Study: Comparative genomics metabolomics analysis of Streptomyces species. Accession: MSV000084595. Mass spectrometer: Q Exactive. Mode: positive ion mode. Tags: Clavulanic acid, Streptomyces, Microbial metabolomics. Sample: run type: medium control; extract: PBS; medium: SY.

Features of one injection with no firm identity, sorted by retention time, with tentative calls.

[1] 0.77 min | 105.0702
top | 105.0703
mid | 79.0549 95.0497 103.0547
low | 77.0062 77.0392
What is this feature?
Ion formula C8H9+; adduct and structure open.

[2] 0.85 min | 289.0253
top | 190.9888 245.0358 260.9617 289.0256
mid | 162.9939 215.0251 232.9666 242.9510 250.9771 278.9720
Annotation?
Ion formula probably C11H8F3N2O2S+.
Assigned peaks: 190.9888 C6H2F3N2S+; 245.0358 C10H8F3N2S+; 289.0256 precursor

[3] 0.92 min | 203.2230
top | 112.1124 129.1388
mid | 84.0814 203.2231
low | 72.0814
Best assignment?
Best structure, with high confidence: Spermine, NCCCNCCCCNCCCN (C10H26N4, [M+H]+).

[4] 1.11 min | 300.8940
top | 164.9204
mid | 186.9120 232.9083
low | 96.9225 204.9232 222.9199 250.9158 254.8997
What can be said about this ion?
Likely inorganic or metal-containing ion.

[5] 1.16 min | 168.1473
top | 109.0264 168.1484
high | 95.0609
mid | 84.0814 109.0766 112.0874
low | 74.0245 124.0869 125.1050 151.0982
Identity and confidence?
Ion formula probably C7H19N3Na+. Another ion of the same compound would help confirm this.

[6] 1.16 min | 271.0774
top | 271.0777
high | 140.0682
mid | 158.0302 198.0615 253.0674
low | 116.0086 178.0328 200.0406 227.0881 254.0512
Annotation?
Losses from the precursor: NH3 to 254.0512, H2O to 253.0674, CO2 to 227.0881. No confident formula. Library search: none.

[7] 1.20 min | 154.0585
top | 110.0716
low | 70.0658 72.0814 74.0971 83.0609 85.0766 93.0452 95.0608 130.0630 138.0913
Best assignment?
Low-mass fragments fit 83.0609 C4H7N2+. No confident formula. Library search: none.

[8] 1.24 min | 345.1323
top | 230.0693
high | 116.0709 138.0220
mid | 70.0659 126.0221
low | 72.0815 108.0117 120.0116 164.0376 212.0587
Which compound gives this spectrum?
Low-mass fragments fit 116.0709 C5H10NO2+, 70.0659 C4H8N+. Possible markers: 70.0659 (proline immonium). No confident formula. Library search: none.

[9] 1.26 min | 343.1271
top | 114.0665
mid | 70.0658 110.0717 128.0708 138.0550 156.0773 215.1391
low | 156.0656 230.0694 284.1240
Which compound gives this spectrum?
Low-mass fragments fit 156.0773 C6H10N3O2+, 156.0656 C7H10NO3+, 138.0550 C7H8NO2+, 128.0708 C6H10NO2+, 114.0665 C4H8N3O+, 110.0717 C5H8N3+, 70.0658 C4H8N+. Possible markers: 110.0717 (histidine immonium), 70.0658 (proline immonium). No confident formula. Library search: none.

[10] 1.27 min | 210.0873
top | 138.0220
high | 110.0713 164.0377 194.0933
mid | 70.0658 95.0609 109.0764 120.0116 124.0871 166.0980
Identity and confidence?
Likely formula C9H11N3O3 ([M+H]+, ion C9H12N3O3+).
Assigned peaks: 70.0658 C4H8N+; 95.0609 C5H7N2+; 109.0764 C6H9N2+; 110.0713 C5H8N3+; 124.0871 C6H10N3+; 166.0980 C8H12N3O+

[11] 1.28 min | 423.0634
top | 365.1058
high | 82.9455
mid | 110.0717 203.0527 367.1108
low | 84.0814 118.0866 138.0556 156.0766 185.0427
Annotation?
Low-mass fragments fit 156.0766 C6H10N3O2+, 138.0556 C7H8NO2+, 110.0717 C5H8N3+, 84.0814 C5H10N+. Possible markers: 110.0717 (histidine immonium). No confident formula. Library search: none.

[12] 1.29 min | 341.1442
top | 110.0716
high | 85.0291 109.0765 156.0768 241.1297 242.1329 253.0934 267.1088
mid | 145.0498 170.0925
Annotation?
Low-mass fragments fit 170.0925 C7H12N3O2+, 156.0768 C6H10N3O2+, 145.0498 C6H9O4+, 110.0716 C5H8N3+, 109.0765 C6H9N2+, 85.0291 C4H5O2+. Possible markers: 110.0716 (histidine immonium). No confident formula. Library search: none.

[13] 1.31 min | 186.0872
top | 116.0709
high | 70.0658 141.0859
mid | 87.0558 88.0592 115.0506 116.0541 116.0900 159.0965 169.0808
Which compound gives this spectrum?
Likely formula C7H11N3O3 ([M+H]+, ion C7H12N3O3+).
Assigned peaks: 70.0658 C4H8N+; 87.0558 C3H7N2O+; 115.0506 C4H7N2O2+; 116.0709 C5H10NO2+

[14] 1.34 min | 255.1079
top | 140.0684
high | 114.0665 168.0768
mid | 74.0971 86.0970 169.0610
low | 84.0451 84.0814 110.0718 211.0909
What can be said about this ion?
Likely formula C10H14N4O4 ([M+H]+, ion C10H15N4O4+). A better scan would help confirm this.
Assigned peaks: 74.0971 C4H12N+; 84.0451 C4H6NO+; 84.0814 C5H10N+; 86.0970 C5H12N+; 110.0718 C5H8N3+; 114.0665 C4H8N3O+; 168.0768 C7H10N3O2+; 169.0610 C7H9N2O3+
Chance of each structure for C10H14N4O4 [M+H]+: 15% O=CNCCC(=O)NC(Cc1cnc[nH]1)C(=O)O (in silico); 85% other

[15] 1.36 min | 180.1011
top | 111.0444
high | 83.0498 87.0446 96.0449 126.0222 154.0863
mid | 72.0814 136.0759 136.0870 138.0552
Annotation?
Losses from the precursor: C3H6 to 138.0552. Low-mass fragments fit 154.0863 C8H12NO2+, 138.0552 C7H8NO2+, 136.0870 C7H10N3+, 136.0759 C8H10NO+, 111.0444 C6H7O2+, 96.0449 C5H6NO+, 87.0446 C4H7O2+, 83.0498 C5H7O+, 72.0814 C4H10N+. Possible markers: 136.0759 (tyrosine immonium). No confident formula. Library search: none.

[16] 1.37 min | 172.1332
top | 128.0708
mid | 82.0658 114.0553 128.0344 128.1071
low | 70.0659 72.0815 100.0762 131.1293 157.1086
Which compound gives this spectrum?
Likely formula C9H17NO2 ([M+H]+, ion C9H18NO2+).
Assigned peaks: 70.0659 C4H8N+; 72.0815 C4H10N+; 82.0658 C5H8N+; 100.0762 C5H10NO+; 114.0553 C5H8NO2+; 128.0708 C6H10NO2+; 128.1071 C7H14NO+

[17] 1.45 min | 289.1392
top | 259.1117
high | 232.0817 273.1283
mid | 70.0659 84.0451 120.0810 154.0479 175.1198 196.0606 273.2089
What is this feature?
Ion formula probably C12H21N2O6+. This spectrum alone may not be enough to confirm it.
Assigned peaks: 70.0659 C4H8N+; 84.0451 C4H6NO+; 120.0810 C8H10N+; 196.0606 C9H10NO4+; 232.0817 C9H14NO6+

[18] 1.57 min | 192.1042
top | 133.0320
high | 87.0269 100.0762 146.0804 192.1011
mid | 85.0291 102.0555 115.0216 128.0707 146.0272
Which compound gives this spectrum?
Losses from the precursor: C3H9N to 133.0320. Low-mass fragments fit 102.0555 C4H8NO2+, 100.0762 C5H10NO+, 85.0291 C4H5O2+. No confident formula. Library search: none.

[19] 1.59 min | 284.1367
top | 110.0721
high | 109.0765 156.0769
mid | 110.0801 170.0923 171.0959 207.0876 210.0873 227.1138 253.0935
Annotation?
Low-mass fragments fit 170.0923 C7H12N3O2+, 156.0769 C6H10N3O2+, 109.0765 C6H9N2+. No confident formula. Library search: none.

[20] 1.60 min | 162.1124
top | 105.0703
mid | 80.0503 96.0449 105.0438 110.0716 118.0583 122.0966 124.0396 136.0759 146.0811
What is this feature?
Ion formula probably C7H16NO3+. A better scan would help confirm this. Some main peaks are unassigned, so the spectrum may be mixed.

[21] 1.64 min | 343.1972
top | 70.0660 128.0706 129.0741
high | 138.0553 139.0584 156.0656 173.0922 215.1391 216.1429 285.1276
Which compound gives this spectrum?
Low-mass fragments fit 173.0922 C7H13N2O3+, 156.0656 C7H10NO3+, 138.0553 C7H8NO2+, 128.0706 C6H10NO2+. No confident formula. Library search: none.

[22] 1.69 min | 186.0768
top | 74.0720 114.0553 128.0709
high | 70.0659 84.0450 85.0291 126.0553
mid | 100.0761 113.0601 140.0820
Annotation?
Ion formula probably C8H12NO4+. A better scan would help confirm this.
Assigned peaks: 70.0659 C4H8N+; 84.0450 C4H6NO+; 85.0291 C4H5O2+; 100.0761 C5H10NO+; 113.0601 C6H9O2+; 114.0553 C5H8NO2+; 126.0553 C6H8NO2+; 128.0709 C6H10NO2+

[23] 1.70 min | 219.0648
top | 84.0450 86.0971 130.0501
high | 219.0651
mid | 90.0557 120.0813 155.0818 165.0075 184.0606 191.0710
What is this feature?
Losses from the precursor: CO to 191.0710. Low-mass fragments fit 155.0818 C7H11N2O2+, 90.0557 C3H8NO2+, 86.0971 C5H12N+, 84.0450 C4H6NO+. Possible markers: 86.0971 (leucine or isoleucine immonium), 84.0450 (glutamate or glutamine fragment). No confident formula. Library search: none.

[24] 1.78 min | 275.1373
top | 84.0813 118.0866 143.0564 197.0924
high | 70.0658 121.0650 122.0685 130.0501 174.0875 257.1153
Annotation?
Low-mass fragments fit 130.0501 C5H8NO3+, 121.0650 C8H9O+, 118.0866 C5H12NO2+, 84.0813 C5H10N+, 70.0658 C4H8N+. Possible markers: 84.0813 (lysine or pipecolate immonium), 70.0658 (proline immonium). No confident formula. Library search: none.

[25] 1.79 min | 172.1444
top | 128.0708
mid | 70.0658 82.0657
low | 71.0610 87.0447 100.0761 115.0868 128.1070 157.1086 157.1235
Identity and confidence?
Ion formula probably C8H18N3O+. Some main peaks are unassigned, so the spectrum may be mixed.

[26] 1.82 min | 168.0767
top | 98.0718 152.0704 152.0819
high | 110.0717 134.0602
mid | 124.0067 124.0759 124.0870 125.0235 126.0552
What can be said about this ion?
Likely formula C7H9N3O2 ([M+H]+, ion C7H10N3O2+).

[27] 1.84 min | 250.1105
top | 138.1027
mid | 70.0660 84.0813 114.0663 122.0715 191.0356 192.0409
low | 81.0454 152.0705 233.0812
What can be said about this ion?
Tentative formulas, best first: C13H17ClN3+ (45% of fragment height). Top candidate: [M+H]+ of C13H16ClN3. Assuming C13H17ClN3+: main product ions: 138.1027 C7H12N3+, 122.0715 C6H8N3+, 84.0813 C5H10N+, 81.0454 C4H5N2+, 70.0660 C4H8N+. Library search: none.

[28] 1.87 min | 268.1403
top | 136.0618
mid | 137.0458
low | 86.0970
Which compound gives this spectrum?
Likely formula C11H17N5O3 ([M+H]+, ion C11H18N5O3+). Likely class: Carboxylic acids and derivatives. A better scan would help confirm this.
Assigned peaks: 86.0970 C5H12N+; 136.0618 C5H6N5+; 137.0458 C5H5N4O+

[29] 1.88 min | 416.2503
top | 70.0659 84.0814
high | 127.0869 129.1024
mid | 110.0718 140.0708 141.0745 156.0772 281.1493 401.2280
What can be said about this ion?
Ion formula probably C18H34N5O6+. Another ion of the same compound would help confirm this.
Assigned peaks: 70.0659 C4H8N+; 84.0814 C5H10N+; 110.0718 C5H8N3+; 127.0869 C6H11N2O+; 129.1024 C6H13N2O+; 140.0708 C7H10NO2+; 156.0772 C6H10N3O2+; 281.1493 C14H21N2O4+; 401.2280 C17H31N5O6+•

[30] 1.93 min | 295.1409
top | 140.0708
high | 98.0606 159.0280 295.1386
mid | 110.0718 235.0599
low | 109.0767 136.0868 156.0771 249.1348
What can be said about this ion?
Tentative formulas, best first: C13H19N4O4+ (96% of fragment height). Top candidate: [M+H]+ of C13H18N4O4. Assuming C13H19N4O4+: fragment formulas: 249.1348 C12H17N4O2+, 156.0771 C6H10N3O2+, 140.0708 C7H10NO2+, 136.0868 C7H10N3+, 110.0718 C5H8N3+, 109.0767 C6H9N2+, 98.0606 C5H8NO+. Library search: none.

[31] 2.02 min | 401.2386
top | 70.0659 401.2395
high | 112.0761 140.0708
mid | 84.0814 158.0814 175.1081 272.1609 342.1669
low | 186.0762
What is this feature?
Ion formula probably C18H33N4O6+.
Assigned peaks: 70.0659 C4H8N+; 84.0814 C5H10N+; 112.0761 C6H10NO+; 140.0708 C7H10NO2+; 158.0814 C7H12NO3+; 175.1081 C7H15N2O3+; 186.0762 C8H12NO4+; 272.1609 C12H22N3O4+; 342.1669 C15H24N3O6+; 401.2395 precursor

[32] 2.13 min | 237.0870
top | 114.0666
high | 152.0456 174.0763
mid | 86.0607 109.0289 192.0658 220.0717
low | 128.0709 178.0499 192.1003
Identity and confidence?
Ion formula probably C11H13N2O4+.

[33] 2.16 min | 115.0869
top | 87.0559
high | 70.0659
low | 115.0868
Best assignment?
Likely formula C5H10N2O ([M+H]+, ion C5H11N2O+).
Assigned peaks: 70.0659 C4H8N+; 87.0559 C3H7N2O+; 115.0868 precursor
Chance of each structure: 7% (5-methyl-4,5-dihydro-1H-imidazol-4-yl)methanol, CC1NC=NC1CO as [M+H]+; 4% Ornithine, NCCCC(N)C(=O)O as [M+H-H2O]+; 89% other

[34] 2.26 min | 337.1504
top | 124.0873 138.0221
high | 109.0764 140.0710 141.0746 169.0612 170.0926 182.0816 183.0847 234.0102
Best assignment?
Likely formula C15H20N4O5 ([M+H]+, ion C15H21N4O5+). A better scan would help confirm this.
Assigned peaks: 109.0764 C6H9N2+; 124.0873 C6H10N3+; 140.0710 C7H10NO2+; 169.0612 C7H9N2O3+; 170.0926 C7H12N3O2+; 182.0816 C9H12NO3+
